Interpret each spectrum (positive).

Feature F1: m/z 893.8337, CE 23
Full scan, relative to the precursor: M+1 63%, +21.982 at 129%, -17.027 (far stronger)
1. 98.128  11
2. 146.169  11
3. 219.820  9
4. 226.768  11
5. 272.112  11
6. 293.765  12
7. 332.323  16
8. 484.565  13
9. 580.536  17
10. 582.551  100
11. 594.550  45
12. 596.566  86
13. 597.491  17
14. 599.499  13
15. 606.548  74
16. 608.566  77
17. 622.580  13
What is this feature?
Ion formula probably C56H110NO6+. The selected precursor is its M+1 isotope peak. RT 743 s.

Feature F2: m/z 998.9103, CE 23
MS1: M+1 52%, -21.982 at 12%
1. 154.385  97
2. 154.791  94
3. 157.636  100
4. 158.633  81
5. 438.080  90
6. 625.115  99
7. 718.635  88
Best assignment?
Ion formula probably C64H120NO6+. Much of the strong signal is not assigned to this ion. RT 746 s.

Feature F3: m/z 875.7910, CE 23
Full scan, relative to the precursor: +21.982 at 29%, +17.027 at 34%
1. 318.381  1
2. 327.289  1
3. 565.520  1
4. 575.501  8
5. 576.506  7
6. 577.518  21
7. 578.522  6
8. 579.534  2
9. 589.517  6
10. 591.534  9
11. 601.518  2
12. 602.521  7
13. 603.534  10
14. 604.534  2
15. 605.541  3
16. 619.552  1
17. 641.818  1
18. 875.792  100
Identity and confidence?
Ion formula probably C55H104NO6+. RT 748 s.

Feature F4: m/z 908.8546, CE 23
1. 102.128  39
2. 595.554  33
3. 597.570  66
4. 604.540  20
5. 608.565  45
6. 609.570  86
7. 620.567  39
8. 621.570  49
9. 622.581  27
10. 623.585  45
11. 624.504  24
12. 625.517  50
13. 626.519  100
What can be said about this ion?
Ion formula probably C57H112NO6+. The selected precursor is its M+2 isotope peak. Confidence 0.60. The spectrum may be mixed. RT 749 s.

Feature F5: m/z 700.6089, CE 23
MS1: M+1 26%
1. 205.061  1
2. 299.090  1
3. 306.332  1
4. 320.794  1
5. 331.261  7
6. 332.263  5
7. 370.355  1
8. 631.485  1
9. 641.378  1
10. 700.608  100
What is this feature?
Ion formula probably C47H80NaO2+. The selected precursor is its M+1 isotope peak. RT 750 s.

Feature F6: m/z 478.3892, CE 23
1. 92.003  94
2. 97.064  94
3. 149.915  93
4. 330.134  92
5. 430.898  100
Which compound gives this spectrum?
Ion formula probably C29H52NO4+. A better scan would help confirm this. Much of the strong signal is not assigned to this ion. The spectrum may be mixed. RT 751 s.

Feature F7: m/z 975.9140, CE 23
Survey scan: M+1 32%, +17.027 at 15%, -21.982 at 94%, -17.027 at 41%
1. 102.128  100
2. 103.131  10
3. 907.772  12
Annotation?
Ion formula probably C62H120NO6+. Likely class: Glycerolipids. The selected precursor is its M+1 isotope peak. Confidence 0.87. RT 751 s.

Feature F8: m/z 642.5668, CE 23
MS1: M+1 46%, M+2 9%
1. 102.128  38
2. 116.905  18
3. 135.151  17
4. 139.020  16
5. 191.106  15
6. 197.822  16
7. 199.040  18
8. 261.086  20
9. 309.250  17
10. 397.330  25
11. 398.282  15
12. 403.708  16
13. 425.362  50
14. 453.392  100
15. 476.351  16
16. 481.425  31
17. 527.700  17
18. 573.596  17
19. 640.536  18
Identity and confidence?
Composition C38H76NO6+; not identified further. RT 754 s.

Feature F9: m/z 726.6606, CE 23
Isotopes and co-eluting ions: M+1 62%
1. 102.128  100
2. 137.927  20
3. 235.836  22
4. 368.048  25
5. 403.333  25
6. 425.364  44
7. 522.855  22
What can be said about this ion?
Ion formula probably C44H88NO6+. RT 754 s.

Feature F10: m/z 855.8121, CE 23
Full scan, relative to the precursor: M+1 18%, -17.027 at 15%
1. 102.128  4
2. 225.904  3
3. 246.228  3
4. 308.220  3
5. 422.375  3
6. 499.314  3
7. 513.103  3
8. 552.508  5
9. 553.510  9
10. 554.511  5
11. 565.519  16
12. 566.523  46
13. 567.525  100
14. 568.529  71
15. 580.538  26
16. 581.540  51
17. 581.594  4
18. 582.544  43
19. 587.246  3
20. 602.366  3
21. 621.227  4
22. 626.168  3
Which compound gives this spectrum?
Ion formula probably C52H107N2O6+. Another ion of the same compound would help confirm this. RT 757 s.

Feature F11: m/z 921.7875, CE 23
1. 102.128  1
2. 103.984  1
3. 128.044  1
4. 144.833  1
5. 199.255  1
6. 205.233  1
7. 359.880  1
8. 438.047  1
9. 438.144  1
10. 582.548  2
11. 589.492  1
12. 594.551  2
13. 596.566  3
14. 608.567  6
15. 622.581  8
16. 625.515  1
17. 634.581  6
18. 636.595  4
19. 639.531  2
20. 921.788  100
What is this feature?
Composition C58H106NaO6+; not identified further. Another ion of the same compound would help confirm this. The spectrum may be mixed. RT 760 s.

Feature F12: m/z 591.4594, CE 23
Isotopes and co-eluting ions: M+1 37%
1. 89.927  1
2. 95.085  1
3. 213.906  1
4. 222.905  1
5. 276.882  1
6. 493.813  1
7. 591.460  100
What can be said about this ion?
Composition C34H64NaO6+; not identified further. Another ion of the same compound would help confirm this. RT 763 s.

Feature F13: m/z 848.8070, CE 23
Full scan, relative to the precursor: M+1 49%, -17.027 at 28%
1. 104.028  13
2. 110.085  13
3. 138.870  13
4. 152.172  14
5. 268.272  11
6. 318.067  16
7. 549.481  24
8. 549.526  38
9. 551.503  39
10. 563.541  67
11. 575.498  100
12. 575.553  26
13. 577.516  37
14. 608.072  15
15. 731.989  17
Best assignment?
Ion formula probably C54H106NO5+. RT 765 s.

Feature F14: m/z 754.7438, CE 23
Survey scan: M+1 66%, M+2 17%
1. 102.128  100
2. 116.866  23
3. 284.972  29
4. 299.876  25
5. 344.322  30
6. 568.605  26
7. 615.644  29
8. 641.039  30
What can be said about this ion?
Ion formula probably C51H96NO2+. RT 766 s.

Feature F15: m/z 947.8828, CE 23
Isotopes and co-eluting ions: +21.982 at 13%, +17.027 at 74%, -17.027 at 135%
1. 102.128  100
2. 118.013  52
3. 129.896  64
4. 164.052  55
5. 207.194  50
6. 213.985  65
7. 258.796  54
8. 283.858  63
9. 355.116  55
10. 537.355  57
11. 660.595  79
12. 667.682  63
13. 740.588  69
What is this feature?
Ion formula probably C60H116NO6+. The selected precursor is its M+1 isotope peak. RT 768 s.

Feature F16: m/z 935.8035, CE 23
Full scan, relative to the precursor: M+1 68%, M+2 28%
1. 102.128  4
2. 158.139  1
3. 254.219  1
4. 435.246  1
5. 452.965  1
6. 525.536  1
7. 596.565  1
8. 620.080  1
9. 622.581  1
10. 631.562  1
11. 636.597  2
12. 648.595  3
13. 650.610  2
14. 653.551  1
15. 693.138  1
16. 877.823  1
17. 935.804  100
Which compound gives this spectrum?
Composition C59H108NaO6+; not identified further. Another ion of the same compound would help confirm this. RT 773 s.

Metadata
Source: Homo sapiens
Acquired on: Thermo Orbitrap Exploris 240
Treatment: mock infection
Time: 24 hours post infection
Material: cultured fibroblast cells
Strain: HFF-hTERT fibroblasts
Sample metadata: infection status: Uninfected; sample source: Primary human fibroblast cells (HFF)
Project: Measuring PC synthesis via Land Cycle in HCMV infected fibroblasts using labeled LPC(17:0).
